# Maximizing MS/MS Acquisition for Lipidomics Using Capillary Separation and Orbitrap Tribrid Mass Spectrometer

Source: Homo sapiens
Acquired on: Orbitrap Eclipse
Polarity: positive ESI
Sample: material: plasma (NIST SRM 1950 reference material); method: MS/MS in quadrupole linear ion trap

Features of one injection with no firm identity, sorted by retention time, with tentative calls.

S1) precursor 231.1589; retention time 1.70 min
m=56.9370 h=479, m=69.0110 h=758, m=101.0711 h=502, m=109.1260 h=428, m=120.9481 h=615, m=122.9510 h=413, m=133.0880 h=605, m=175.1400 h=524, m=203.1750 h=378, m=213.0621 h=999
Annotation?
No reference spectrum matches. Formula: undetermined.

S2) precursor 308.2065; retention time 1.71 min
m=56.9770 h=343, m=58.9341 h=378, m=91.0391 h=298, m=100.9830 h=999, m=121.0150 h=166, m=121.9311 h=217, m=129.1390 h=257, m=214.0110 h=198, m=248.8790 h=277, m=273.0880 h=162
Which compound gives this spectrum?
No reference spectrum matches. Formula: undetermined.

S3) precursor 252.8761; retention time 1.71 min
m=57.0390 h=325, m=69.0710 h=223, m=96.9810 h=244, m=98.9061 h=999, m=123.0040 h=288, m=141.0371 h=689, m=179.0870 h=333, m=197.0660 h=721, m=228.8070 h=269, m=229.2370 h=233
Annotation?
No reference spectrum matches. Formula: undetermined.

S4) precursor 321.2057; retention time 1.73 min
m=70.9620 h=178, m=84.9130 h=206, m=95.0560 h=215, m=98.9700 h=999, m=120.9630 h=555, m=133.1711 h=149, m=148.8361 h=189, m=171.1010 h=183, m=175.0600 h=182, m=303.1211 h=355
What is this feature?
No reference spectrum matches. Formula: undetermined.

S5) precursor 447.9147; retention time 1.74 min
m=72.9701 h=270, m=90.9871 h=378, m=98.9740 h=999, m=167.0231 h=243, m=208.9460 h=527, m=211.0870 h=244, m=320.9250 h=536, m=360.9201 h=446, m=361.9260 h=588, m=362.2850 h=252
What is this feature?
Likely inorganic or metal-containing ion.

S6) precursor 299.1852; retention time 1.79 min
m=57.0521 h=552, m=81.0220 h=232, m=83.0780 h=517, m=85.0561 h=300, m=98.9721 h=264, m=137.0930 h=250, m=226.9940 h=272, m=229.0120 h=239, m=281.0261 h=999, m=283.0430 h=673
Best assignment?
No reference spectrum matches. Formula: undetermined.

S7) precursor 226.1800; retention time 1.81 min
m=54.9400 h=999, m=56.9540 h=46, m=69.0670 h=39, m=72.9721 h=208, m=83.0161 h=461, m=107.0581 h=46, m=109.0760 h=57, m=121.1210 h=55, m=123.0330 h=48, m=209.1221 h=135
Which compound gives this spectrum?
Best ion formula, uncertain: C13H24NO2+. Much of the strong signal is not assigned to this ion.

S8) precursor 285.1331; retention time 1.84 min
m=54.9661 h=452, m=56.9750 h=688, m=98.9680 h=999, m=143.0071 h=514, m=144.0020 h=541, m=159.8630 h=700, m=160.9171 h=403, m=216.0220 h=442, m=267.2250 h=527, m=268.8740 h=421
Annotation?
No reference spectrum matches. Formula: undetermined.

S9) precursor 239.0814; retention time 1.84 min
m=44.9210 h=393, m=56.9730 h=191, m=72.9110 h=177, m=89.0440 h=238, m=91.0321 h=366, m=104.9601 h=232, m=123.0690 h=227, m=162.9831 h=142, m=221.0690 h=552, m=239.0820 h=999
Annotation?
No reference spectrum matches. Formula: undetermined. Mass differences fit H2O to 221.0690.

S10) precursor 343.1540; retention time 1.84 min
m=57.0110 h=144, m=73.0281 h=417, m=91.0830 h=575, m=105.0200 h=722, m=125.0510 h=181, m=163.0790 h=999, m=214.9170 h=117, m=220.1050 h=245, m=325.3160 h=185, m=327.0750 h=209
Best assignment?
Best ion formula, uncertain: C20H23O5+. Much of the strong signal is not assigned to this ion.

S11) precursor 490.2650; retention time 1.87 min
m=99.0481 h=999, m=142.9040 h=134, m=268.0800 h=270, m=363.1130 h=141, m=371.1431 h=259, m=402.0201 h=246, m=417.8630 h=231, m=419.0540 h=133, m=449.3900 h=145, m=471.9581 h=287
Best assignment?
Best ion formula, uncertain: C23H40NO10+. Much of the strong signal is not assigned to this ion.

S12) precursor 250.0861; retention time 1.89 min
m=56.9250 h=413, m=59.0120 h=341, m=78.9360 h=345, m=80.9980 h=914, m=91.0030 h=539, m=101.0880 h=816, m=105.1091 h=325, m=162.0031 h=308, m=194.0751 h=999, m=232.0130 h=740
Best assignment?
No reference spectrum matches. Formula: undetermined.

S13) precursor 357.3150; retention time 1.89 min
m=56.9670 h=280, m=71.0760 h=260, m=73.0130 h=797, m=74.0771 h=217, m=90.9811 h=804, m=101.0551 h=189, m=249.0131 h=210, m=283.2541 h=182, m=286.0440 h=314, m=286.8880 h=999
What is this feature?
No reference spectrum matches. Formula: undetermined.

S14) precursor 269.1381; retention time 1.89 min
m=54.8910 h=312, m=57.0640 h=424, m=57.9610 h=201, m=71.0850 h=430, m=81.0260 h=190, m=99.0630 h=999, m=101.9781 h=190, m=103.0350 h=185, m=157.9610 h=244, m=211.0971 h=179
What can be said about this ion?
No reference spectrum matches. Formula: undetermined.

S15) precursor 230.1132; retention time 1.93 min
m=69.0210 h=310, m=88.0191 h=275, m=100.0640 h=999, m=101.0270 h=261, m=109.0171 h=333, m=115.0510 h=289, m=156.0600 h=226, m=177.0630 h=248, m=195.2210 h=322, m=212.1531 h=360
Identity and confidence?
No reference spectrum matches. Formula: undetermined.

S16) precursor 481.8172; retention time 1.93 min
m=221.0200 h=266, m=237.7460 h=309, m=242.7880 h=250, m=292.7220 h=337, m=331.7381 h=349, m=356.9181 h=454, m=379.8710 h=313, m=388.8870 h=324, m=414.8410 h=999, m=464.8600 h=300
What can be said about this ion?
Likely inorganic or metal-containing ion.

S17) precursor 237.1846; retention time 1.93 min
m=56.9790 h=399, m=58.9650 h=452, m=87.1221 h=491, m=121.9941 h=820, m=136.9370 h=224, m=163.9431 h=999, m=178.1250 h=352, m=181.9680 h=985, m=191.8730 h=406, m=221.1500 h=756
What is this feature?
Best ion formula, uncertain: C15H25O2+. A better scan would help confirm this. Much of the strong signal is not assigned to this ion.

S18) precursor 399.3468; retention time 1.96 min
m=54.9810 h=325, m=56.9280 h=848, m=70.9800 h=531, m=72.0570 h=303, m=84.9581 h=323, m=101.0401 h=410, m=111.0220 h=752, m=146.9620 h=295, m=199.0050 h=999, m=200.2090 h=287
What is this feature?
Best ion formula, uncertain: C24H47O4+. Much of the strong signal is not assigned to this ion.

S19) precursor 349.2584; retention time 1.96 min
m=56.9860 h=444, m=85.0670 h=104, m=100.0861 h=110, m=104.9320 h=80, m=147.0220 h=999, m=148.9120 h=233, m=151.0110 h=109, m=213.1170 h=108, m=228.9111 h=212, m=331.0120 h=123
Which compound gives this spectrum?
Best ion formula, uncertain: C18H37O6+.

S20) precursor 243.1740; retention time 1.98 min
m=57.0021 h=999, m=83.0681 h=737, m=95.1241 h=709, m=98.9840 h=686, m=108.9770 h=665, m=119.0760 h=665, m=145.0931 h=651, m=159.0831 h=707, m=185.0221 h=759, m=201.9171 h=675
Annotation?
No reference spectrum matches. Formula: undetermined.

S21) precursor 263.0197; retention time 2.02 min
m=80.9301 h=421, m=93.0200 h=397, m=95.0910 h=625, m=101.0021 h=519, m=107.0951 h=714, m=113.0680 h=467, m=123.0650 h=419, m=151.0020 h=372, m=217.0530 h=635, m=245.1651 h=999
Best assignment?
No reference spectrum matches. Formula: undetermined.

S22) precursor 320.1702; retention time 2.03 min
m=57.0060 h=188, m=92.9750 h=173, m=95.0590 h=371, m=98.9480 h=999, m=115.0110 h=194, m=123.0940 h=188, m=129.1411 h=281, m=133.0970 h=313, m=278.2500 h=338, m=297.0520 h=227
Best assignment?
Best ion formula, uncertain: C14H26NO7+. This ion alone may not settle the call. Much of the strong signal is not assigned to this ion.

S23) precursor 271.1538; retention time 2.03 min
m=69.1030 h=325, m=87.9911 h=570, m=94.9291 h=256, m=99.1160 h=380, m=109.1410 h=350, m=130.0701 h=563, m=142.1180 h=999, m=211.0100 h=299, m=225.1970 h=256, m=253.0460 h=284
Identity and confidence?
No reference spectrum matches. Formula: undetermined.

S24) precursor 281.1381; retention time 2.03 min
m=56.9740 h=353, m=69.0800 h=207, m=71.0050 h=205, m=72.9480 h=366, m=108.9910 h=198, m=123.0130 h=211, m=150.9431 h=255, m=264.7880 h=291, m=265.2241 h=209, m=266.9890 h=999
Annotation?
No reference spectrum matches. Formula: undetermined.

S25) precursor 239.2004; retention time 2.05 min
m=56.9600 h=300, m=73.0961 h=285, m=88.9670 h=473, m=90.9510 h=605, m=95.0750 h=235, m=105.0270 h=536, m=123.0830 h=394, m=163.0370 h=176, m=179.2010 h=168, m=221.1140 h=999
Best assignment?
Best ion formula, uncertain: C15H27O2+. Much of the strong signal is not assigned to this ion.

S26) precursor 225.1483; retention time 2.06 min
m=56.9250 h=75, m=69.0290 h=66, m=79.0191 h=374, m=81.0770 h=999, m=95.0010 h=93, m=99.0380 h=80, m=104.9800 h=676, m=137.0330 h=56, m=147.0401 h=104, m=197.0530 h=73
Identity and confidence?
The ion is C13H21O3+. A better scan would help confirm this.

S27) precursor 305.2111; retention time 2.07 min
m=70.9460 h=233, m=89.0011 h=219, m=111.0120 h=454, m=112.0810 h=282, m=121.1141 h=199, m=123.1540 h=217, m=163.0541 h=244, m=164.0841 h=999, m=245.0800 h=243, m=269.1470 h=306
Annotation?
Best ion formula, uncertain: C19H29O3+. Much of the strong signal is not assigned to this ion.

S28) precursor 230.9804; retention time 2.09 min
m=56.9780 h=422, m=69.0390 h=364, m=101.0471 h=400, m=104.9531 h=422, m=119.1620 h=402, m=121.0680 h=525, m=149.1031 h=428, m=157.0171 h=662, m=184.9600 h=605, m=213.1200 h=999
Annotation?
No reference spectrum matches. Formula: undetermined.

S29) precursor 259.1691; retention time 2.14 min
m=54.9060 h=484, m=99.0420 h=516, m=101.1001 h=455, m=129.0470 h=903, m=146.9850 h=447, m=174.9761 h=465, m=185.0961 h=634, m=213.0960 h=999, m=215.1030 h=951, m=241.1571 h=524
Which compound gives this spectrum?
Best ion formula, uncertain: C17H23O2+. Much of the strong signal is not assigned to this ion.

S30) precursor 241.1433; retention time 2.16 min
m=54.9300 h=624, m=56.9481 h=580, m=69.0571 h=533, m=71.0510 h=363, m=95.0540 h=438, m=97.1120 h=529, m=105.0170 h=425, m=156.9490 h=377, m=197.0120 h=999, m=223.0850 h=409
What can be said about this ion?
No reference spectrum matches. Formula: undetermined.

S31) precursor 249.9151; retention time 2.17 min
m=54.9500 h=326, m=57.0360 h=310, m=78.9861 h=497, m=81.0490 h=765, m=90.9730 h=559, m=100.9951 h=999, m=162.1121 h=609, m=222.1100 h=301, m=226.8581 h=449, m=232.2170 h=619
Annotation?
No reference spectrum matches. Formula: undetermined.

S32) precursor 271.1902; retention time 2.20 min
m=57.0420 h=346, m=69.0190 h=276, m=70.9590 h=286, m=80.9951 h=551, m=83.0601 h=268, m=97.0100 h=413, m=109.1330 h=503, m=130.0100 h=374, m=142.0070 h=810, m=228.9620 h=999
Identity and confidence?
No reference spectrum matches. Formula: undetermined.

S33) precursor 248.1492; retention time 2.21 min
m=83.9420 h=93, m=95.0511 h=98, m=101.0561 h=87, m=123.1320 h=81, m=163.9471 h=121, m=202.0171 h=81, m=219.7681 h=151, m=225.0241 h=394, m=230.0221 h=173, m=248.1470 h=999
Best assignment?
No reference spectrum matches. Formula: undetermined.

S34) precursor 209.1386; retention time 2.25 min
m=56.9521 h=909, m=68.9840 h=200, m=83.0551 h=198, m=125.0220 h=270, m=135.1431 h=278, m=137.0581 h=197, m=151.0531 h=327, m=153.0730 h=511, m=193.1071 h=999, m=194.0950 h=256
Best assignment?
Best ion formula, uncertain: C9H21O5+.
